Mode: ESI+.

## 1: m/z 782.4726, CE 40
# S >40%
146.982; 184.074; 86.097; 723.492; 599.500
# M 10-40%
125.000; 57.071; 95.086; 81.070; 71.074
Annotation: Low-mass fragments fit 95.086 C7H11+, 86.097 C5H12N+, 57.071 C4H9+. No confident formula. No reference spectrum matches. The spectrum may be mixed. Observed at 8.4 min.

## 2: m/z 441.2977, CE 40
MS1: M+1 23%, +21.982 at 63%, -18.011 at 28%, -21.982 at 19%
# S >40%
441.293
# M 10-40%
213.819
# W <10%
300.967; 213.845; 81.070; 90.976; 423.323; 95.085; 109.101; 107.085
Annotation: Low-mass fragments fit 109.101 C8H13+, 95.085 C7H11+, 81.070 C6H9+. No confident formula. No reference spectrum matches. Observed at 8.4 min.

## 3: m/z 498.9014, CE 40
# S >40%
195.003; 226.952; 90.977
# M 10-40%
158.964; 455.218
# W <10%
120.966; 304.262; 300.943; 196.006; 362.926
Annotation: Likely salt cluster ion: C7H3O10F6Na6+. A better scan would help confirm this. The spectrum may be mixed. Observed at 8.4 min.

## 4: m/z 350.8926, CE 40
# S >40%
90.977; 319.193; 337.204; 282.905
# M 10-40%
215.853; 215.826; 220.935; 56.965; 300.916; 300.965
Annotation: Likely inorganic or metal-containing ion. The spectrum may be mixed. Observed at 8.4 min.

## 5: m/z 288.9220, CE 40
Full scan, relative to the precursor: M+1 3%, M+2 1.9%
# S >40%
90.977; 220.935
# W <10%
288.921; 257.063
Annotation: Likely inorganic or metal-containing ion. A better scan would help confirm this. Observed at 8.4 min.

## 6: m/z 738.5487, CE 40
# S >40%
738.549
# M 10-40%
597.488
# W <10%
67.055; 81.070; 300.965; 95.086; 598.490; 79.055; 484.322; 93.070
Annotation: Low-mass fragments fit 95.086 C7H11+, 81.070 C6H9+, 67.055 C5H7+. No confident formula. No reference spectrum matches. The spectrum may be mixed. Observed at 8.4 min.

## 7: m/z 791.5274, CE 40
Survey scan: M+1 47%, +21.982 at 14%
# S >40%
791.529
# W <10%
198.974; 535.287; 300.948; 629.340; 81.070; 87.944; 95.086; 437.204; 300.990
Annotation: Low-mass fragments fit 95.086 C7H11+, 81.070 C6H9+. No confident formula. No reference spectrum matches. Observed at 8.4 min.

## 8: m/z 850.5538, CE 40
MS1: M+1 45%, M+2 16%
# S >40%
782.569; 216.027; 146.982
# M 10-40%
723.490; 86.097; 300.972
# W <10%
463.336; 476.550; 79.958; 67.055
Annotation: Low-mass fragments fit 86.097 C5H12N+, 67.055 C5H7+. Commonly read as 86.097 (leucine or isoleucine immonium), though other structures fit. No confident formula. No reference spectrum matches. Observed at 8.4 min.

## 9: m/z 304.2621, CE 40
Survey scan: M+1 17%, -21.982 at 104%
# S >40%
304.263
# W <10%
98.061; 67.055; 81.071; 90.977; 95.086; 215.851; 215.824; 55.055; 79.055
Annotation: Ion formula probably C20H34NO+. Possibly formed in the source. Observed at 8.4 min.

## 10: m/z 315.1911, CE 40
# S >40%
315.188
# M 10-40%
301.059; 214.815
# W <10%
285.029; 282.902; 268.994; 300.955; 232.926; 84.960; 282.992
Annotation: No confident formula. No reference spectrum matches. The spectrum may be mixed. Observed at 8.4 min.

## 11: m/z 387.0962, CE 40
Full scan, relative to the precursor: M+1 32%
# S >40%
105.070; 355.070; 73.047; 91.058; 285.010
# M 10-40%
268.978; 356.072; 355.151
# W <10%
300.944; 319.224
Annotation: Likely siloxane background ion. Observed at 8.4 min.

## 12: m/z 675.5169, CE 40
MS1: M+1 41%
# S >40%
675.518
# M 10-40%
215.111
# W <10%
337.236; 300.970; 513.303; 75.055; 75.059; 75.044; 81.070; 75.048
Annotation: Low-mass fragments fit 81.070 C6H9+, 75.044 C3H7O2+. No confident formula. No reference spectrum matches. Observed at 8.4 min.

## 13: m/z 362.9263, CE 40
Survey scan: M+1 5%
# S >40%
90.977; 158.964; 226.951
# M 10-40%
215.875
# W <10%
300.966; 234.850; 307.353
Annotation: Likely inorganic or metal-containing ion. Observed at 8.4 min.

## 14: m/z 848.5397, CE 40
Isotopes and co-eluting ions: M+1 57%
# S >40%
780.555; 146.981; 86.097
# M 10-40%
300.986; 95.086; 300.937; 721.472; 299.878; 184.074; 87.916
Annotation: Low-mass fragments fit 95.086 C7H11+, 86.097 C5H12N+. No confident formula. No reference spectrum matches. Observed at 8.4 min.

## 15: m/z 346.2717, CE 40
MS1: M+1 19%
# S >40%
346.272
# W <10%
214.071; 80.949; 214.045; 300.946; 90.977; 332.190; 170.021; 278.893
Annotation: Ion formula C20H37NNaO2+; adduct and structure open. This ion alone may not settle the call. Observed at 8.4 min.

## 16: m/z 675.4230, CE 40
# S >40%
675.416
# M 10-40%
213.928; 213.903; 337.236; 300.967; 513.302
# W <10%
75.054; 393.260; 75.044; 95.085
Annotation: Low-mass fragments fit 95.085 C7H11+, 75.044 C3H7O2+. No confident formula. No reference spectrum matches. The spectrum may be mixed. Observed at 8.4 min.

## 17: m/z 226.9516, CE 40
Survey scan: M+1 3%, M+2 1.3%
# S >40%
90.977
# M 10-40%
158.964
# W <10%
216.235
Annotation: Likely salt cluster ion: C3HO4F3Na3+. A better scan would help confirm this. Observed at 8.4 min.

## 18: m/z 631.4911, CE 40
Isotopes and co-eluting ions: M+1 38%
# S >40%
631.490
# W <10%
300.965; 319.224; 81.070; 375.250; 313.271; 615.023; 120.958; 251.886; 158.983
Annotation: Ion formula C37H68NaO6+; adduct and structure open. A better scan would help confirm this. Observed at 8.4 min.

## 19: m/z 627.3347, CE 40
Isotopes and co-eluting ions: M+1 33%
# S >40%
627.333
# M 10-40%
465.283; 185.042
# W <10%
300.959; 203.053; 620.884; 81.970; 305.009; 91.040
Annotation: Neutral losses: C6H10O5 to 465.283. Likely formula C30H52O12 ([M+Na]+, ion C30H52NaO12+). Observed at 8.4 min.
Possible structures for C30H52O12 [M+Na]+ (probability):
CCCCCC=CCC=CCCCCCCCC(=O)OCC1OC(OC2(CO)OC(CO)C(O)C2O)C(O)C(O)C1O 0.22
CCCCCC=CCC=CCCCCCCCC(=O)OCC1(OC2OC(CO)C(O)C(O)C2O)OC(CO)C(O)C1O 0.12
CCCCCC=CCC=CCCCCCCCC(=O)OCC1OC(CO)(OC2OC(CO)C(O)C(O)C2O)C(O)C1O 0.06
other 0.60

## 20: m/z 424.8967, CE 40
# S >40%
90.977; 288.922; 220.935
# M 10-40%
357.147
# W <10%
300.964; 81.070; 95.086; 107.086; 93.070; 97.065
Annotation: Low-mass fragments fit 95.086 C7H11+, 81.070 C6H9+. No confident formula. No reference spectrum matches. The spectrum may be mixed. Observed at 8.4 min.

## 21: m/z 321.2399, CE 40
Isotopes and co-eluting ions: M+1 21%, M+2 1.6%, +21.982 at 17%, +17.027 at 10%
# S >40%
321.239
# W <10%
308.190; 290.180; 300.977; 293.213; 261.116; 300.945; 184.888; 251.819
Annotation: Ion formula probably C18H34NaO3+. Possibly formed in the source. Observed at 8.5 min.

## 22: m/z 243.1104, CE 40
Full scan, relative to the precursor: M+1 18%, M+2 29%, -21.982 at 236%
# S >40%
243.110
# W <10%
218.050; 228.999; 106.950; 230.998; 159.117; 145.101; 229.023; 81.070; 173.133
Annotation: Ion formula C12H16N2NaO2+; adduct and structure open. This ion alone may not settle the call. Observed at 8.5 min.

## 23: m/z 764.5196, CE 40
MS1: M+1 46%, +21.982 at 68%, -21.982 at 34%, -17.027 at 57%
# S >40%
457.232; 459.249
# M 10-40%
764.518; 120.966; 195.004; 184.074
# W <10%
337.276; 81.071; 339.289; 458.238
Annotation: Low-mass fragments fit 81.071 C6H9+. No confident formula. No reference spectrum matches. Observed at 8.5 min.

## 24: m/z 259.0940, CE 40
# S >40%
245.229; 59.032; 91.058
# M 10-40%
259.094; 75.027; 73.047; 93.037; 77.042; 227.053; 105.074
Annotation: No confident formula. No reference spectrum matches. The spectrum may be mixed. Observed at 8.5 min.

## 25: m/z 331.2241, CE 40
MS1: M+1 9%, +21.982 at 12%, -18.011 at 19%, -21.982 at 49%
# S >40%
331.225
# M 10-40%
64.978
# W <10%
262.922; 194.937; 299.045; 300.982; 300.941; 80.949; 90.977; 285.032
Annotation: Ion formula probably C19H32NaO3+. This ion alone may not settle the call. Observed at 8.5 min.

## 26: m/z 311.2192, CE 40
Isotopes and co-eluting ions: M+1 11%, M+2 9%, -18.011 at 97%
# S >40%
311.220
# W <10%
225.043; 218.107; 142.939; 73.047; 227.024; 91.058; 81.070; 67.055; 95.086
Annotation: Likely formula C16H32O4 ([M+Na]+, ion C16H32NaO4+). Observed at 8.5 min.

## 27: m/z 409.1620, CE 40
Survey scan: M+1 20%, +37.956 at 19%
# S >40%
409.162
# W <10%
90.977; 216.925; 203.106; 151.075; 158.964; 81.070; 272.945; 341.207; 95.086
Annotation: Ion formula probably C22H26NaO6+. A better scan would help confirm this. Observed at 8.5 min.

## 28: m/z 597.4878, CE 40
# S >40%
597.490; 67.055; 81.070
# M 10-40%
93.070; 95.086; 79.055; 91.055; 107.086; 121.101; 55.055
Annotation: Ion formula probably C39H65O4+. The spectrum may be mixed. Observed at 8.5 min.

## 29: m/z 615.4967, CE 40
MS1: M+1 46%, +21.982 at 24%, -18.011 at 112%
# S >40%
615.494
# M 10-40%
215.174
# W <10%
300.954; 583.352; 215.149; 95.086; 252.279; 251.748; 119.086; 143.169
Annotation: Low-mass fragments fit 119.086 C9H11+, 95.086 C7H11+. No confident formula. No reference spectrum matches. Observed at 8.5 min.

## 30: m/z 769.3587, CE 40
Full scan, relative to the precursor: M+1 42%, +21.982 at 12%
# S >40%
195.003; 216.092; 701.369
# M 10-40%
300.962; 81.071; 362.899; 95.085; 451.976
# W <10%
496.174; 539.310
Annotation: Low-mass fragments fit 95.085 C7H11+, 81.071 C6H9+. No confident formula. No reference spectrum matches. Observed at 8.5 min.

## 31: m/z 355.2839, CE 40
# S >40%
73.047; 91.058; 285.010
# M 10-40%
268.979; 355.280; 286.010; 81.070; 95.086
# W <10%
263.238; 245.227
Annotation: Ion formula C21H39O4+; adduct and structure open. A better scan would help confirm this. Much of the strong signal is not assigned to this ion. The spectrum may be mixed. Observed at 8.5 min.

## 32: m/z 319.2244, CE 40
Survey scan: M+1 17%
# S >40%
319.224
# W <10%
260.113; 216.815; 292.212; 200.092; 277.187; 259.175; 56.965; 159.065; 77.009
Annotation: Ion formula C18H32NaO3+; adduct and structure open. Possibly formed in the source. Observed at 8.5 min.

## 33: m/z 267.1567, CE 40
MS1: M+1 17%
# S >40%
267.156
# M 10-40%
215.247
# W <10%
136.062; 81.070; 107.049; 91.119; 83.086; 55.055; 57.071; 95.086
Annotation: Ion formula C13H24NaO4+; adduct and structure open. A better scan would help confirm this. Observed at 8.5 min.

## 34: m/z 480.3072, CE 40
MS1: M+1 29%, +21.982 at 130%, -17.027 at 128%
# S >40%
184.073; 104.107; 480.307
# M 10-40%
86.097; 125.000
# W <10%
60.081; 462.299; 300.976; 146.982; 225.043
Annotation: Low-mass fragments fit 104.107 C5H14NO+, 86.097 C5H12N+, 60.081 C3H10N+. Commonly read as 104.107 (choline), though other structures fit. No confident formula. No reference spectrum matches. Observed at 8.5 min.

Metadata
Source: Triticum aestivum
Acquired on: Thermo Q Exactive HF-X Orbitrap
This injection: extract: 80% methanol; material: grain; method: positive polarity, C18; strain: Zhengmai 7698; chromatography: Reversed phase; Thermo Hypersil GOLD C18 (100 x 2.1mm, 1.9um); sample source: wheat grains
Study: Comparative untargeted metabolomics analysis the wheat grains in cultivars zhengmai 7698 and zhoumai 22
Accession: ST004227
